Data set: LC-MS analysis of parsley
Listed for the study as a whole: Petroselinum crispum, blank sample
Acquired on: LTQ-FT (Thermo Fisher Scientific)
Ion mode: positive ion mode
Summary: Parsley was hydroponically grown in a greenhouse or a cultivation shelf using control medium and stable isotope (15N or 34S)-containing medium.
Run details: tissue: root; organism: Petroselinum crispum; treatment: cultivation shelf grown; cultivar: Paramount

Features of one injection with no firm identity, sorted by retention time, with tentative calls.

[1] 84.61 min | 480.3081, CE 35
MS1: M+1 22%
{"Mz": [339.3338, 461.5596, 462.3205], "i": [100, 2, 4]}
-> Tentative composition C23H47NO7P+. This scan alone may not settle the call.

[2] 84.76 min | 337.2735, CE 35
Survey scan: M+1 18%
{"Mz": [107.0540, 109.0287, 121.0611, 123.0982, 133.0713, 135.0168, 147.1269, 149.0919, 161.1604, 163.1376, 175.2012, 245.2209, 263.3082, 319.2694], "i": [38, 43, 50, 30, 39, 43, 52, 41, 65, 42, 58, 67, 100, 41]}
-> Tentative composition C21H37O3+. Some main peaks are unassigned, so the spectrum may be mixed.

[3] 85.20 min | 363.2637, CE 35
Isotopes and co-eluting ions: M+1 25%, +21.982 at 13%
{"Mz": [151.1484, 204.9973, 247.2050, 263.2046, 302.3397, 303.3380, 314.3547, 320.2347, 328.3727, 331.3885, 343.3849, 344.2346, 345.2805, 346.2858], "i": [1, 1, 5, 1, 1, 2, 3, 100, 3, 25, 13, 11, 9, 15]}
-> Tentative composition C21H35N2O3+. (p = 0.69).
Peaks: 247.2050 C17H27O+; 320.2347 C20H32O3+•

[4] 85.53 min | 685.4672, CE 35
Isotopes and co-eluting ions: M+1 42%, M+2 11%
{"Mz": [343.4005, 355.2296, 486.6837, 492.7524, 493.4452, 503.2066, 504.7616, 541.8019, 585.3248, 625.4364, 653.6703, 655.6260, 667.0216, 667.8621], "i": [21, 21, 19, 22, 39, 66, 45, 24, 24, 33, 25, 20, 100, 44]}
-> Tentative composition C41H65O8+. This scan alone may not settle the call. Some main peaks are unassigned, so the spectrum may be mixed.

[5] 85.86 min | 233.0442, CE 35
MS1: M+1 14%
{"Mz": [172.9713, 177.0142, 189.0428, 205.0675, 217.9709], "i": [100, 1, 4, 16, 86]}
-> Likely inorganic or metal-containing ion. This scan alone may not settle the call. (p = 0.78)

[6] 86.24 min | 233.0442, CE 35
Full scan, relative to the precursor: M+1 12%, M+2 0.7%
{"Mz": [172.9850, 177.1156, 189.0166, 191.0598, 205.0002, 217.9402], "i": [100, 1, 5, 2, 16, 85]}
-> Likely inorganic or metal-containing ion. (p = 0.65)

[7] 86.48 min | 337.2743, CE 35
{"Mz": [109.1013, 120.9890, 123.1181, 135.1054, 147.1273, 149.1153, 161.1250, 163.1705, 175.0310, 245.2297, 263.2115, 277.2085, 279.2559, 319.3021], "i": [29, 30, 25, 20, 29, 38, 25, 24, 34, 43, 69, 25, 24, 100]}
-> Tentative composition C21H37O3+. This scan alone may not settle the call. Some main peaks are unassigned, so the spectrum may be mixed.

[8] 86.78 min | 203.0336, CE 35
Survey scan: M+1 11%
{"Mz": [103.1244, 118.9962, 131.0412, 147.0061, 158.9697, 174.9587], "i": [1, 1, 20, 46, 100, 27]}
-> Ion formula C11H7O4+; adduct and structure open. This scan alone may not settle the call. Some main peaks are unassigned, so the spectrum may be mixed.

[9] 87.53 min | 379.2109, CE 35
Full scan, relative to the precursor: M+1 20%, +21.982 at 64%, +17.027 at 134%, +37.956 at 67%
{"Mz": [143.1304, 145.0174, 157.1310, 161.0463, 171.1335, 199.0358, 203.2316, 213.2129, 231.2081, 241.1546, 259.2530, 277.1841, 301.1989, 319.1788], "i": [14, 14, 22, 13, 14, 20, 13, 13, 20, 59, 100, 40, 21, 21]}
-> Tentative composition C21H31O6+. This scan alone may not settle the call. Some main peaks are unassigned, so the spectrum may be mixed.

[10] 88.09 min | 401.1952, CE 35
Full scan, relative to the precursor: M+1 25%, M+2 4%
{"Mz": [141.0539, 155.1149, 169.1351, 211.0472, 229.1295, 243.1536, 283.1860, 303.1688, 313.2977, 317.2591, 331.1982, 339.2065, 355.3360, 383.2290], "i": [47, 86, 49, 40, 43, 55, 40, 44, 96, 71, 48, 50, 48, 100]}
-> Unassigned.

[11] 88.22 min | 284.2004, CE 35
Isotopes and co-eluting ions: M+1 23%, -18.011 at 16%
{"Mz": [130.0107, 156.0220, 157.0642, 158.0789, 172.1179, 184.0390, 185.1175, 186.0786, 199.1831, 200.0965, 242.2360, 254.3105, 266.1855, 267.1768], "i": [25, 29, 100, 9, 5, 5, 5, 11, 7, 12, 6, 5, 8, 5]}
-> Tentative composition C19H26NO+. (p = 0.85).
Candidates for C19H25NO [M+H]+, with the chance of each: levallorphan, C=CCN1CCC23CCCCC2C1Cc1ccc(O)cc13, p=0.24; something else, p=0.76
Peaks: 157.0642 C11H9O+

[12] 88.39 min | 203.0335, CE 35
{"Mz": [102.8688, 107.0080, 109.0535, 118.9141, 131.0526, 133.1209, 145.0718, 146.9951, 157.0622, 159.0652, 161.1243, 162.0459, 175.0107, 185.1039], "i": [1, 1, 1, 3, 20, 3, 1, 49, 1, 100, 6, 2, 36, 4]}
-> Likely inorganic or metal-containing ion. This scan alone may not settle the call. (p = 0.78)

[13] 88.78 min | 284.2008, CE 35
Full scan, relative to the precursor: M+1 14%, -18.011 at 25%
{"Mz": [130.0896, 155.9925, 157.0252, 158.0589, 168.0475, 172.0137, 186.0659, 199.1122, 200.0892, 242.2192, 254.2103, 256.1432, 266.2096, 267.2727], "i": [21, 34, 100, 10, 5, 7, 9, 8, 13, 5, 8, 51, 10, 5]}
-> Tentative composition C19H26NO+. This scan alone may not settle the call. Some main peaks are unassigned, so the spectrum may be mixed.

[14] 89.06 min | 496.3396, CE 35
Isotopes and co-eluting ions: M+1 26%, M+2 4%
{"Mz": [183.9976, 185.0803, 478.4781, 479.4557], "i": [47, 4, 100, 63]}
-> Tentative composition C24H51NO7P+. This scan alone may not settle the call. Some main peaks are unassigned, so the spectrum may be mixed.

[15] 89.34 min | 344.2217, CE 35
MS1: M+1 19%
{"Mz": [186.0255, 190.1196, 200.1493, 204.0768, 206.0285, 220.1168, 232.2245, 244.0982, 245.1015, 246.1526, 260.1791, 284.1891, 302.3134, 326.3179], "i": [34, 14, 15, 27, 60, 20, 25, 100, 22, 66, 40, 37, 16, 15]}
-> Tentative composition C21H30NO3+. This scan alone may not settle the call. Some main peaks are unassigned, so the spectrum may be mixed.

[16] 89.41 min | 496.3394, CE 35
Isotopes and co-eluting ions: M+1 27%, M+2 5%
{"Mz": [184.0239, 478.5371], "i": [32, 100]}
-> Tentative composition C24H51NO7P+. Some main peaks are unassigned, so the spectrum may be mixed.

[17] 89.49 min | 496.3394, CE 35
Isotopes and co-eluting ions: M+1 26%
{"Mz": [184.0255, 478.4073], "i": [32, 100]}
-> Tentative composition C24H51NO7P+. This scan alone may not settle the call. Some main peaks are unassigned, so the spectrum may be mixed.

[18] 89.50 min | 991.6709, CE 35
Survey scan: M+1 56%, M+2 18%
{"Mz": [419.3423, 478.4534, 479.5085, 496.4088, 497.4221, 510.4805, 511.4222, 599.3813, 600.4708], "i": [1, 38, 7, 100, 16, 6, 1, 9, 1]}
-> A weak lead: LPC 16:0, C24H50NO7P, [2M+H]+. This ion alone may not settle the call. (p = 0.65).
Peaks: 599.3813 C29H61O8P2+

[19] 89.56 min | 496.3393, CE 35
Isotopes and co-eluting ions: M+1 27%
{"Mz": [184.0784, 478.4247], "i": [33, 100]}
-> Tentative composition C24H51NO7P+. This scan alone may not settle the call. Some main peaks are unassigned, so the spectrum may be mixed.

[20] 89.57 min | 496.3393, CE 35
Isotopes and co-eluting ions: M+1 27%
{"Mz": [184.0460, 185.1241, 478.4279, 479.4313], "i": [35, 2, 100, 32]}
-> Tentative composition C24H51NO7P+. This scan alone may not settle the call. Some main peaks are unassigned, so the spectrum may be mixed.

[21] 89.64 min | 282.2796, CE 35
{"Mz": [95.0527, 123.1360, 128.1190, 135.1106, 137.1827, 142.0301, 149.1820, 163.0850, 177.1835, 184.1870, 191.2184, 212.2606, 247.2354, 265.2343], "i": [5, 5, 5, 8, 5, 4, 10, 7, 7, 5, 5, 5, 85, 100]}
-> Ion formula C18H36NO+; adduct and structure open. This scan alone may not settle the call. Some main peaks are unassigned, so the spectrum may be mixed.

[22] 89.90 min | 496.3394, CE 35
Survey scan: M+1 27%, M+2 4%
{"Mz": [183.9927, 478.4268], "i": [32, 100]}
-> Tentative composition C24H51NO7P+. Some main peaks are unassigned, so the spectrum may be mixed.

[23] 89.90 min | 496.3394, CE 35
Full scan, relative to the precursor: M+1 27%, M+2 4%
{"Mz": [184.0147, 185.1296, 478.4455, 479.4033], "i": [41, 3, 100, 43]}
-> Tentative composition C24H51NO7P+. This scan alone may not settle the call. Some main peaks are unassigned, so the spectrum may be mixed.

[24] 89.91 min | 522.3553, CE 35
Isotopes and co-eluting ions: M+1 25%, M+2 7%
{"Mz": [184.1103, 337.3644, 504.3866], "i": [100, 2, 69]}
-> Tentative composition C26H53NO7P+. This scan alone may not settle the call. (p = 0.73).
Peaks: 184.1103 C6H19NO3P+

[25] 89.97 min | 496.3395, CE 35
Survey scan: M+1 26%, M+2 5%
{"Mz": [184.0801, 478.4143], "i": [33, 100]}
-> Tentative composition C24H51NO7P+. Some main peaks are unassigned, so the spectrum may be mixed.

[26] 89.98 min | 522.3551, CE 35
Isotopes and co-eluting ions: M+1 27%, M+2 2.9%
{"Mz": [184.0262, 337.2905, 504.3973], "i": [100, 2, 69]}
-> Tentative composition C26H53NO7P+. This scan alone may not settle the call. Some main peaks are unassigned, so the spectrum may be mixed.

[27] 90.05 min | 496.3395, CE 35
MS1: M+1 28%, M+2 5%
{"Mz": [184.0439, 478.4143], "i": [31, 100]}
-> Tentative composition C24H51NO7P+. This scan alone may not settle the call. Some main peaks are unassigned, so the spectrum may be mixed.

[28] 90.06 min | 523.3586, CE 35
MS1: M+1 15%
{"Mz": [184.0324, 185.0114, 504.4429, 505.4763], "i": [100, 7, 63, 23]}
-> Tentative composition C26H53NO7P+. The selected precursor is its M+1 isotope peak.

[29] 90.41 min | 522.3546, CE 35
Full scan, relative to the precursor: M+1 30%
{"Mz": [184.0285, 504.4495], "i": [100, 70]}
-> Tentative composition C26H53NO7P+. This scan alone may not settle the call. (p = 0.80).
Peaks: 184.0285 C8H9O3P+•
